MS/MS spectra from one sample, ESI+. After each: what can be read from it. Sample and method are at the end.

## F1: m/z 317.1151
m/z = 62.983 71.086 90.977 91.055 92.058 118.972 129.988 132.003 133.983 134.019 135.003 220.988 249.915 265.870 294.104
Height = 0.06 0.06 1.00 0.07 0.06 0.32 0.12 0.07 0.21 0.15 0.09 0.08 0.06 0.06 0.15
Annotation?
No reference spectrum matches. Formula: undetermined. Small ions: 91.055 C7H7+, 71.086 C5H11+. Elutes at 162 s.

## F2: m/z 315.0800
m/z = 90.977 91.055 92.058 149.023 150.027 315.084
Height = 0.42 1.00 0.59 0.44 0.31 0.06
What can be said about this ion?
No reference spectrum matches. Tentative formulas, best first: C10H16N2NaO8+ (66% of fragment height). Small ions: 91.055 C7H7+. Elutes at 164 s.

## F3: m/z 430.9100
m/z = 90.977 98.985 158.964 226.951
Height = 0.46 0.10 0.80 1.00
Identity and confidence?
Likely inorganic or metal-containing ion. (p = 0.80). Elutes at 164 s.

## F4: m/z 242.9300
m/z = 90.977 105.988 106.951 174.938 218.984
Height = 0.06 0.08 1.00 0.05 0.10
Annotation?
Likely inorganic or metal-containing ion. (p = 0.80). Elutes at 165 s.

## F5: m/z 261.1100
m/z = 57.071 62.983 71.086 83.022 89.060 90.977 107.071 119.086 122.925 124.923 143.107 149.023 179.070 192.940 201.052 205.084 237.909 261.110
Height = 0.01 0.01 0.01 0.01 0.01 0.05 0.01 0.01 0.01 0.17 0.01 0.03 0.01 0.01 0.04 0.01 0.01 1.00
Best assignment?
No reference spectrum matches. Formula: undetermined. Small ions: 119.086 C9H11+, 107.071 C4H11O3+, 89.060 C4H9O2+. Elutes at 173 s.

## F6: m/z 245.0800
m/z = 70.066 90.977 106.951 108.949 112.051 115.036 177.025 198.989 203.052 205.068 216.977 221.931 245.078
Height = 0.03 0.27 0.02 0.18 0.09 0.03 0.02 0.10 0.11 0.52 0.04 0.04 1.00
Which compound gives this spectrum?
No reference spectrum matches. Formula: undetermined. Small ions: 112.051 C4H6N3O+, 70.066 C4H8N+. Elutes at 177 s.

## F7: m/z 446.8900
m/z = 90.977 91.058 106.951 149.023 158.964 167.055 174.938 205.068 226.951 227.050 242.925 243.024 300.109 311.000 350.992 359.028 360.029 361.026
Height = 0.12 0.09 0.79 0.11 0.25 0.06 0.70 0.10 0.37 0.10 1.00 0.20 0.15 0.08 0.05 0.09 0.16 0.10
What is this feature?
Likely inorganic or metal-containing ion. (p = 0.80). Elutes at 182 s.

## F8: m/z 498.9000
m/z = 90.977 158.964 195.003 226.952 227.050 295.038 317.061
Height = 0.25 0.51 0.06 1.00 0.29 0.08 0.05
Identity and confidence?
Likely inorganic or metal-containing ion. (p = 0.80). Elutes at 183 s.

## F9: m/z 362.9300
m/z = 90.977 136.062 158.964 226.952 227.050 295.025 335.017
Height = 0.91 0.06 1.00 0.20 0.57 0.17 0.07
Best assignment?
Reads as salt cluster ion (C5H5O10Na6+). (p = 0.96). Elutes at 183 s.

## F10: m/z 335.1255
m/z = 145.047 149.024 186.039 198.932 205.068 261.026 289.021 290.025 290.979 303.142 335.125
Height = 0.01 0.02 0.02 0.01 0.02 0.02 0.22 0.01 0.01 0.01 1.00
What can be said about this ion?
The ion is C19H20NaO4+. This ion alone may not settle the call. Elutes at 189 s.

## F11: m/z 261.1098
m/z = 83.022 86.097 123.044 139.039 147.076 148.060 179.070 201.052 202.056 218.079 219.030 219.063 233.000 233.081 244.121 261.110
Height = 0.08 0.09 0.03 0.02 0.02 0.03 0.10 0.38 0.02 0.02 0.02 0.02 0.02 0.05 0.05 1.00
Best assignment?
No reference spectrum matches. Tentative formulas, best first: C11H13N6O2+ (51% of fragment height). Small ions: 147.076 C5H11N2O3+, 86.097 C5H12N+. Elutes at 190 s.

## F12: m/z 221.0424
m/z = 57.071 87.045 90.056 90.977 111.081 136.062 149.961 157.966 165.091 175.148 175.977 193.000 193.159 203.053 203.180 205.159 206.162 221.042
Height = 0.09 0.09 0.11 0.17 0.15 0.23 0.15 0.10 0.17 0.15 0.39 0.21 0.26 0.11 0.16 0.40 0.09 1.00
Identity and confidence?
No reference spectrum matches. Formula: undetermined. Small ions: 90.056 C3H8NO2+, 87.045 C4H7O2+. Elutes at 191 s.

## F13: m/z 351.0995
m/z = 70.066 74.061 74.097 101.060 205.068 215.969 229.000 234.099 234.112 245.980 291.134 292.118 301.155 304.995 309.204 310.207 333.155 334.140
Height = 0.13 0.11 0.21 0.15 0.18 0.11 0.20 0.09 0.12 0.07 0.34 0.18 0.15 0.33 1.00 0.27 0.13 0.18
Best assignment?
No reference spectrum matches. Formula: undetermined. Small ions: 101.060 C5H9O2+, 74.097 C4H12N+, 74.061 C3H8NO+, 70.066 C4H8N+. Elutes at 192 s.

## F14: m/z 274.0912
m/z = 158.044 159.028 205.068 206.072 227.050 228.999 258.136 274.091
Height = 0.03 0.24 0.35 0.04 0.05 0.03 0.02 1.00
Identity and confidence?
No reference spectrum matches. Tentative formulas, best first: C9H17NNaO7+ (62% of fragment height). Elutes at 193 s.

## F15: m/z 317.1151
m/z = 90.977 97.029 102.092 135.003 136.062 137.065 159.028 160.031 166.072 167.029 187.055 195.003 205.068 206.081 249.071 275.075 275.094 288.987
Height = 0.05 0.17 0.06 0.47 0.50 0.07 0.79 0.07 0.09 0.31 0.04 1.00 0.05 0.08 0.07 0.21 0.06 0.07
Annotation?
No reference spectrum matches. Formula: undetermined. Small ions: 102.092 C5H12NO+, 97.029 C5H5O2+. Elutes at 195 s.

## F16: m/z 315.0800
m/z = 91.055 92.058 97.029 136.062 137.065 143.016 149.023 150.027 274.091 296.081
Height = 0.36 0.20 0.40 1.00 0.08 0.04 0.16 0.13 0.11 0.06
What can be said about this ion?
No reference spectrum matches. Formula: undetermined. Small ions: 97.029 C5H5O2+, 91.055 C7H7+. Elutes at 196 s.

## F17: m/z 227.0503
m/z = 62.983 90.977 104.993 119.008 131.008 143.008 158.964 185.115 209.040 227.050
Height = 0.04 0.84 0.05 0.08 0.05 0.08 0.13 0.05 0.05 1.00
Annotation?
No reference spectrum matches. Tentative formulas, best first: C7H16O4PS+ (64% of fragment height). Elutes at 196 s.

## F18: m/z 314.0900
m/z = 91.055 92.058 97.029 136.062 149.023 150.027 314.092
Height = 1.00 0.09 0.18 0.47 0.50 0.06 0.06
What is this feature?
Tentatively 5'-Deoxy-5'-(methylsulfinyl)adenosine, C[S+]([O-])CC1OC(n2cnc3c(N)ncnc32)C(O)C1O (C11H15N5O4S, [M+H]+). (p = 0.61). Elutes at 197 s.
Possible structures for C11H15N5O4S [M+H]+ (probability): 5'-Deoxy-5'-(methylsulfinyl)adenosine, C[S+]([O-])CC1OC(n2cnc3c(N)ncnc32)C(O)C1O: 0.61; none of these: 0.39
Fragment ions: 91.055 C7H7+; 97.029 C5H5O2+; 149.023 C8H5O3+; 314.092 C11H16N5O4S+ precursor

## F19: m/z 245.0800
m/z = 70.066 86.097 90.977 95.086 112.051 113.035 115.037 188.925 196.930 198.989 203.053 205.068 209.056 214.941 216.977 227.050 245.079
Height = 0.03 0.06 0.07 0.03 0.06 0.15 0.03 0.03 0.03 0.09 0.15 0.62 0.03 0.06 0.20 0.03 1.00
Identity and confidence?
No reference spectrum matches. Formula: undetermined. Small ions: 113.035 C4H5N2O2+, 112.051 C4H6N3O+, 86.097 C5H12N+. Elutes at 210 s.

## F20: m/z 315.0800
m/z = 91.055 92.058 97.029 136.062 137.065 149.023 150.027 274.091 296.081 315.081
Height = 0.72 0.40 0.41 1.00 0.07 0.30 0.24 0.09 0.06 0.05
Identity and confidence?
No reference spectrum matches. Formula: undetermined. Small ions: 97.029 C5H5O2+, 91.055 C7H7+. Elutes at 212 s.

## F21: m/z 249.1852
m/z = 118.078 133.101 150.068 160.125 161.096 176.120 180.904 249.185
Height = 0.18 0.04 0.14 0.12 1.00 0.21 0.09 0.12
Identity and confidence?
Ion C16H25O2+, likely [M+H]+ of C16H24O2; structure open. (p = 0.76). Elutes at 214 s.
Fragment ions: 118.078 C9H10+•; 133.101 C10H13+; 150.068 C9H10O2+•; 160.125 C12H16+•; 161.096 C11H13O+ (loss of C5H12O); 176.120 C12H16O+•; 249.185 C16H25O2+ precursor

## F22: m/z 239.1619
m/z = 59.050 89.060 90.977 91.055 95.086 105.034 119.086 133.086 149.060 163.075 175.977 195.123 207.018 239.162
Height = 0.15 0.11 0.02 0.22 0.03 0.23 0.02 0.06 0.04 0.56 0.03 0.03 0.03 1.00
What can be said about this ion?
Ion C12H24NaO3+, likely [M+Na]+ of C12H24O3; structure open. Elutes at 215 s.

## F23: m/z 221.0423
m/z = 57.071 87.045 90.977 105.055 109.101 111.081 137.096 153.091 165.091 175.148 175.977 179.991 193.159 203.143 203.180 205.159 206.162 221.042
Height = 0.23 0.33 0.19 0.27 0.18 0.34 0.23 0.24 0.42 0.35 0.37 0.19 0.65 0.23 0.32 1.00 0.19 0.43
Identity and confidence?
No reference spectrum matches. Formula: undetermined. Small ions: 87.045 C4H7O2+. Elutes at 224 s.

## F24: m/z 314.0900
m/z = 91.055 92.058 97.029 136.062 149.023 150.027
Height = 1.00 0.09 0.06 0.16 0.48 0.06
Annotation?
Tentatively 5'-Deoxy-5'-(methylsulfinyl)adenosine, C[S+]([O-])CC1OC(n2cnc3c(N)ncnc32)C(O)C1O (C11H15N5O4S, [M+H]+). (p = 0.60). Elutes at 230 s.
Possible structures for C11H15N5O4S [M+H]+ (probability): 5'-Deoxy-5'-(methylsulfinyl)adenosine, C[S+]([O-])CC1OC(n2cnc3c(N)ncnc32)C(O)C1O: 0.60; none of these: 0.40
Fragment ions: 91.055 C7H7+; 97.029 C5H5O2+; 149.023 C8H5O3+

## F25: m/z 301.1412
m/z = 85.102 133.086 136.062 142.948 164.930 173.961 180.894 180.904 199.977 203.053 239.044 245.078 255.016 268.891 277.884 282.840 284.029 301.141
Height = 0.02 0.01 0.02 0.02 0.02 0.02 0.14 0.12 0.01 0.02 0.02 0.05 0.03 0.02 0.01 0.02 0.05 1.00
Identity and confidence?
Tentative composition C16H22NaO4+. Elutes at 234 s.

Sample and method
Sample origin: Aspergillus nidulans
Mass spectrometer: Q Exactive
Preparation in this study: Organic solvent extracts of fungal cultures analysed by LC-MS/MS on a Q Exactive.
Run details: strain: FGSC A4; extract: organic solvent extract; genotype: rpdA knockdown
Dataset: Effect of HDAC inhibition on metabolome of Aspergillus nidulans and discovery of many aspercryptins
Accession: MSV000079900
